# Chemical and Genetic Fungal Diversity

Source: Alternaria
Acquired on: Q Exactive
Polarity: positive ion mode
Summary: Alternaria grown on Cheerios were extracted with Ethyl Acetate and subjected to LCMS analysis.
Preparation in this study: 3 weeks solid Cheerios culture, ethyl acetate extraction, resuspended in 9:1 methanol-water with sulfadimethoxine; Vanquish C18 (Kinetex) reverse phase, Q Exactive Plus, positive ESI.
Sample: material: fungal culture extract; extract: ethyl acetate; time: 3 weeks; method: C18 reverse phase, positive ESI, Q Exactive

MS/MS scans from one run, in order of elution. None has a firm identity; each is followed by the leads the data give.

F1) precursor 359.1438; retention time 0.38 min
84.0443:18[C4H6NO+] 84.0807:52[C5H10N+] 85.0282:7[C4H5O2+] 86.0599:16[C4H8NO+] 86.0963:25[C5H12N+] 97.0283:7[C5H5O2+] 99.0439:7[C5H7O2+] 111.0439:9[C6H7O2+] 121.0284:11[C7H5O2+] 126.0549:8[C6H8NO2+] 130.0497:100[C5H8NO3+] 130.0861:11[C6H12NO2+] 139.0389:7[C7H7O3+] 142.0498:7[C6H8NO3+] 147.0761:8[C5H11N2O3+] 152.0704:8[C8H10NO2+] 177.0545:7[C10H9O3+] 186.1121:7[C9H16NO3+] 210.0764:7[C10H12NO4+] 212.0912:9[C10H14NO4+] 230.1022:15[C10H16NO5+] 359.1439:16[precursor]
Interpretation: Ion formula probably C15H23N2O8+. Class: Carboxylic acids and derivatives.

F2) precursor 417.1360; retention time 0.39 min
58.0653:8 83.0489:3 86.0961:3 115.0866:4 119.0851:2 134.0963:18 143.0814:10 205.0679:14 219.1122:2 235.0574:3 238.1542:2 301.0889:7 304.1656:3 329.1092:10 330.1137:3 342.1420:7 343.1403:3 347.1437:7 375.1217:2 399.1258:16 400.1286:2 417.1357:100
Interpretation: Mass differences fit H2O to 399.1258. Low-mass fragments fit 143.0814 C6H11N2O2+, 134.0963 C9H12N+, 119.0851 C9H11+, 115.0866 C5H11N2O+, 86.0961 C5H12N+, 83.0489 C5H7O+, 58.0653 C3H8N+.

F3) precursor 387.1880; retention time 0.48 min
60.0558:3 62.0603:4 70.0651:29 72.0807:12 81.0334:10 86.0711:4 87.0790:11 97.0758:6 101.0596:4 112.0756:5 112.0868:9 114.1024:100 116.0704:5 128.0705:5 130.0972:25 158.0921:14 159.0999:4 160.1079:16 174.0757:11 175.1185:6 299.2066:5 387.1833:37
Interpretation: Low-mass fragments fit 160.1079 C6H14N3O2+, 158.0921 C6H12N3O2+, 130.0972 C5H12N3O+, 128.0705 C6H10NO2+, 116.0704 C5H10NO2+, 114.1024 C5H12N3+, 112.0868 C5H10N3+, 112.0756 C6H10NO+, 97.0758 C5H9N2+, 81.0334 C5H5O+, 72.0807 C4H10N+, 70.0651 C4H8N+. Commonly read as 70.0651 (proline immonium), though other structures fit.

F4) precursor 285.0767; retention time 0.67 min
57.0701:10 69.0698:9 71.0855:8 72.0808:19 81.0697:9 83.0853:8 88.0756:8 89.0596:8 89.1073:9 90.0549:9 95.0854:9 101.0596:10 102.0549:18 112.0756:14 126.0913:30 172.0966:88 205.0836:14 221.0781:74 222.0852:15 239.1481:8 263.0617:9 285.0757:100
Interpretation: Low-mass fragments fit 126.0913 C7H12NO+, 112.0756 C6H10NO+, 102.0549 C4H8NO2+, 101.0596 C5H9O2+, 90.0549 C3H8NO2+, 89.1073 C4H13N2+, 89.0596 C4H9O2+, 88.0756 C4H10NO+, 83.0853 C6H11+, 81.0697 C6H9+, 72.0808 C4H10N+, 71.0855 C5H11+, 69.0698 C5H9+, 57.0701 C4H9+.

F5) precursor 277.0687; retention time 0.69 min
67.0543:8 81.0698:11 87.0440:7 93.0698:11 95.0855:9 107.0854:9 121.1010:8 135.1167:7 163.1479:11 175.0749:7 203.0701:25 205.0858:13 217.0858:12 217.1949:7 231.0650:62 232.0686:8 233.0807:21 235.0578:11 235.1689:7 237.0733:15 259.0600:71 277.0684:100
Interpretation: Mass differences fit C2H2O to 235.0578. Low-mass fragments fit 107.0854 C8H11+, 95.0855 C7H11+, 93.0698 C7H9+, 87.0440 C4H7O2+, 81.0698 C6H9+, 67.0543 C5H7+.

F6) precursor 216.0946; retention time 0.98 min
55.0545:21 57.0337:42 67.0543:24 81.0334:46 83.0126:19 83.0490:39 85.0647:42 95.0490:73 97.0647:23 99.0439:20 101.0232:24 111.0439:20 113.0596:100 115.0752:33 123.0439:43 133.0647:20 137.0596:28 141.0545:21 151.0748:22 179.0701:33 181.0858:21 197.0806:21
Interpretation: Likely formula C10H14O5 ([M+H]+, ion C10H15O5+). What was isolated is the M+1 isotope of that ion.

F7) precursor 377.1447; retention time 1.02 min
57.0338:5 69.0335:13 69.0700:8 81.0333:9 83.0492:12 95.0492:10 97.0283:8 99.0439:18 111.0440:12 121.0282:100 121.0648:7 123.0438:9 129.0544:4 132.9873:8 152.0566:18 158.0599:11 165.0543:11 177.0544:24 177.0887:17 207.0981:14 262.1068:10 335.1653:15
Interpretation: Low-mass fragments fit 123.0438 C7H7O2+, 121.0648 C8H9O+, 111.0440 C6H7O2+, 99.0439 C5H7O2+, 97.0283 C5H5O2+, 95.0492 C6H7O+, 83.0492 C5H7O+, 81.0333 C5H5O+, 69.0700 C5H9+, 69.0335 C4H5O+.

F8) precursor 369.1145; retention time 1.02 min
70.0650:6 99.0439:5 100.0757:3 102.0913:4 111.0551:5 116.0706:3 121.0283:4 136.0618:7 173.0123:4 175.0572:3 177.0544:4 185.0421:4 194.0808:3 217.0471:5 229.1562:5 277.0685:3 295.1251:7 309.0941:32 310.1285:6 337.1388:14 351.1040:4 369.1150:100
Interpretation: Mass differences fit H2O to 351.1040, C2H4O2 to 309.0941. Low-mass fragments fit 136.0618 C5H6N5+, 116.0706 C5H10NO2+, 111.0551 C5H7N2O+, 102.0913 C5H12NO+, 100.0757 C5H10NO+, 99.0439 C5H7O2+, 70.0650 C4H8N+. Commonly read as 136.0618 (protonated adenine), 70.0650 (proline immonium), though other structures fit.

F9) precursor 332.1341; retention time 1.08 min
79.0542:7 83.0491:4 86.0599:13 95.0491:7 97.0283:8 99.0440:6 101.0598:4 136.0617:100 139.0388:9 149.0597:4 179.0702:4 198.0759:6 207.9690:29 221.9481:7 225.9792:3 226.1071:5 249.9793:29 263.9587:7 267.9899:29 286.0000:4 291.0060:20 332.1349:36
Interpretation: Low-mass fragments fit 139.0388 C7H7O3+, 136.0617 C5H6N5+, 99.0440 C5H7O2+, 97.0283 C5H5O2+, 95.0491 C6H7O+, 86.0599 C4H8NO+, 79.0542 C6H7+. Commonly read as 136.0617 (protonated adenine), though other structures fit.

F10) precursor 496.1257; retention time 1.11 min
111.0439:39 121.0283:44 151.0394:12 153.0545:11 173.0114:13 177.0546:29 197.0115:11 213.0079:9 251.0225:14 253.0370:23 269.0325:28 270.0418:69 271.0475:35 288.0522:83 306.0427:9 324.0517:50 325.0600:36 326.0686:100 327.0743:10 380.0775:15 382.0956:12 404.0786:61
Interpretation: Ranked ion formulas (unconfirmed): C22H26NO10S+ 0.63. Assuming C22H26NO10S+: peaks explained: 404.0786 C19H18NO7S+, 382.0956 C17H20NO7S+, 326.0686 C14H16NO6S+, 306.0427 C14H12NO5S+, 288.0522 C11H14NO6S+, 271.0475 C8H15O8S+, 270.0418 C11H12NO5S+, 269.0325 C8H13O8S+, 253.0370 C8H13O7S+, 251.0225 C8H11O7S+, 197.0115 C5H9O6S+, 177.0546 C10H9O3+, 173.0114 C3H9O6S+, 153.0545 C8H9O3+, 151.0394 C8H7O3+, 121.0283 C7H5O2+, 111.0439 C6H7O2+.

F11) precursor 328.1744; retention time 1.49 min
69.0700:14[C5H9+] 71.0491:15[C4H7O+] 86.0963:21[C5H12N+] 89.0595:18[C4H9O2+] 95.0490:22[C6H7O+] 98.0601:19[C5H8NO+] 99.0440:52[C5H7O2+] 128.1069:13[C7H14NO+] 156.0655:17[C7H10NO3+] 166.1222:25[C10H16NO+] 171.0650:17[C8H11O4+] 184.1331:91[C10H18NO2+] 199.0640:49 212.1280:100[C11H18NO3+] 214.1436:12[C11H20NO3+] 217.0752:32 226.0712:12[C10H12NO5+] 268.0815:26 282.1693:26[C15H24NO4+ loss of CH2O2] 287.0793:20 305.0897:12 328.1750:45[precursor]
Interpretation: Likely formula C16H25NO6 ([M+H]+, ion C16H26NO6+).

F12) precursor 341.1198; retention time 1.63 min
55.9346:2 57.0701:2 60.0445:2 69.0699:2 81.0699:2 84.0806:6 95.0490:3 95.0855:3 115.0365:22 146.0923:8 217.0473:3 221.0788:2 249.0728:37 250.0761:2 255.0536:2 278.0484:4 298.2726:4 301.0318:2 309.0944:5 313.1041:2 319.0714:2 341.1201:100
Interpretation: Mass differences fit CH4O to 309.0944. Low-mass fragments fit 146.0923 C5H12N3O2+, 95.0855 C7H11+, 95.0490 C6H7O+, 84.0806 C5H10N+, 69.0699 C5H9+, 60.0445 C2H6NO+, 57.0701 C4H9+. Ranked ion formulas (unconfirmed): C12H17N6O6+ 0.32.

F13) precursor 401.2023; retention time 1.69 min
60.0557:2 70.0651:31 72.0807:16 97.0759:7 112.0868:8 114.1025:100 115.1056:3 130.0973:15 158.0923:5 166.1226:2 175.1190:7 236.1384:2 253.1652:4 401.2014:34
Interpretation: Ranked ion formulas (unconfirmed): C17H29N4O7+ 0.55. If right, neutral C17H28N4O7, [M+H]+. Assuming C17H29N4O7+: main product ions: 175.1190 C6H15N4O2+, 158.0923 C6H12N3O2+, 130.0973 C5H12N3O+, 114.1025 C5H12N3+, 112.0868 C5H10N3+, 97.0759 C5H9N2+, 72.0807 C4H10N+, 70.0651 C4H8N+.

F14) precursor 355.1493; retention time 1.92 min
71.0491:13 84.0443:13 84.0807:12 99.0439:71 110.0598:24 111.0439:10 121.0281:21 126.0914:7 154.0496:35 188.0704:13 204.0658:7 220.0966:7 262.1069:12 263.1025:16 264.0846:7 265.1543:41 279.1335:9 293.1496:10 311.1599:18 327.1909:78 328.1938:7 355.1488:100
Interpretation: Mass differences fit CO2 to 311.1599. Low-mass fragments fit 154.0496 C7H8NO3+, 126.0914 C7H12NO+, 111.0439 C6H7O2+, 110.0598 C6H8NO+, 99.0439 C5H7O2+, 84.0807 C5H10N+, 84.0443 C4H6NO+, 71.0491 C4H7O+. Commonly read as 84.0443 (glutamate or glutamine fragment), though other structures fit.

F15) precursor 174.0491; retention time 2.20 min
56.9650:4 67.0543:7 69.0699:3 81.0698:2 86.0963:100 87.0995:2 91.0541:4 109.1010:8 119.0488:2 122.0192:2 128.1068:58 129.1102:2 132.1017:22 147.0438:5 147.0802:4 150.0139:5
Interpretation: Unknown.

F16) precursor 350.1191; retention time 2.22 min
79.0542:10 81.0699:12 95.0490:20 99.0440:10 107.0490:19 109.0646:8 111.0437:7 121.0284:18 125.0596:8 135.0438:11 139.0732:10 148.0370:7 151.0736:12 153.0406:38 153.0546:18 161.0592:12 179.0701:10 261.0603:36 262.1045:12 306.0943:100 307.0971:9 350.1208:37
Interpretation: Low-mass fragments fit 153.0546 C8H9O3+, 125.0596 C7H9O2+, 111.0437 C6H7O2+, 109.0646 C7H9O+, 107.0490 C7H7O+, 99.0440 C5H7O2+, 95.0490 C6H7O+, 81.0699 C6H9+, 79.0542 C6H7+.

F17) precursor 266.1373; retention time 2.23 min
67.0543:4[C5H7+] 69.0699:6[C5H9+] 70.0650:4 81.0697:6[C6H9+] 83.0853:4[C6H11+] 95.0491:4[C6H7O+] 95.0853:7[C7H11+] 109.1010:4[C8H13+] 110.0599:33 124.1119:4 139.0387:7[C7H7O3+] 151.0388:8[C8H7O3+] 152.1067:38[C9H14NO+] 165.0544:7[C9H9O3+] 168.0778:12[C9H12O3+•] 170.1171:10[C9H16NO2+ loss of C5H4O2] 203.0680:8 203.1060:5[C13H15O2+ loss of CH5NO2] 207.0647:9[C11H11O4+ loss of C3H9N] 224.0971:9 225.1096:34 266.1380:100[precursor]
Interpretation: Ion formula probably C14H20NO4+.

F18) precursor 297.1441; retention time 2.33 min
67.0542:4 69.0699:3 71.0855:6[C5H11+] 81.0698:8[C6H9+] 86.0599:100[C4H8NO+] 95.0853:6[C7H11+] 97.1010:3 99.0803:5[C6H11O+] 109.1010:4 121.1013:3 135.1166:3 147.1167:3 173.0542:8 205.0806:13 235.0910:3 237.1066:16 249.1067:3 250.1064:3 255.1336:26[C12H19N2O4+ loss of C2H2O] 256.2620:3 279.2314:8 297.1443:40[precursor]
Interpretation: Ion formula probably C14H21N2O5+.

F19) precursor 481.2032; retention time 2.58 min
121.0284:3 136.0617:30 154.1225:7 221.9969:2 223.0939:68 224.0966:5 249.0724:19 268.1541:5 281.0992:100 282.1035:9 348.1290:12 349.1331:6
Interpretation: Low-mass fragments fit 154.1225 C9H16NO+, 136.0617 C5H6N5+. Commonly read as 136.0617 (protonated adenine), though other structures fit. Ranked ion formulas (unconfirmed): C20H29N6O8+ 0.10.

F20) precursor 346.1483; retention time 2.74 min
59.0606:21 69.0335:20[C4H5O+] 95.0491:33[C6H7O+] 99.0439:75[C5H7O2+] 102.0550:21[C4H8NO2+] 102.0913:19[C5H12NO+] 107.0490:27[C7H7O+] 121.0282:39[C7H5O2+] 123.0438:18[C7H7O2+] 135.0443:22[C8H7O2+] 139.0388:27[C7H7O3+] 153.0544:71[C8H9O3+] 168.0653:37[C8H10NO3+] 177.0545:34[C10H9O3+] 212.0915:100[C10H14NO4+] 238.0744:20 239.0002:19 254.0700:59 272.1126:29[C12H18NO6+ loss of C3H6O2] 282.0648:98 286.1281:41[C13H20NO6+ loss of C2H4O2] 300.0748:30
Interpretation: Ion formula probably C15H24NO8+.
Candidates, with the chance of each: 0.21 CC(NC(=O)C1OC2OC(C)(C)OC2C2OC(C)(C)OC12)C(=O)O as [M+H]+; 0.04 COc1ccc(C(=O)OC2C(O)C(CO)OC(OC)C2O)cc1 as [M+NH4]+; 0.75 not listed

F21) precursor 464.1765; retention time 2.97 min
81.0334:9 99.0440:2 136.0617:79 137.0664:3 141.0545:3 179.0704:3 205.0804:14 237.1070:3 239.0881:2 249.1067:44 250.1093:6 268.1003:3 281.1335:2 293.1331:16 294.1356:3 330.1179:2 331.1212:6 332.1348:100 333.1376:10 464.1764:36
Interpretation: Mass differences fit C5H8O4 to 332.1348. Low-mass fragments fit 136.0617 C5H6N5+, 81.0334 C5H5O+. Commonly read as 136.0617 (protonated adenine), though other structures fit. Ranked ion formulas (unconfirmed): C20H26N5O8+ 0.25.

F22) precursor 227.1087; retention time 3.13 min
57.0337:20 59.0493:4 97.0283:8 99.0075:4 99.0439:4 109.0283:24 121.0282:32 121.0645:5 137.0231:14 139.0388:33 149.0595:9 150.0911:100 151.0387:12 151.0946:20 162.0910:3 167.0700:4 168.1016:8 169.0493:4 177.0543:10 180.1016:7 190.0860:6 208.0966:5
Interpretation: Low-mass fragments fit 150.0911 C9H12NO+, 121.0645 C8H9O+, 109.0283 C6H5O2+, 97.0283 C5H5O2+, 57.0337 C3H5O+.
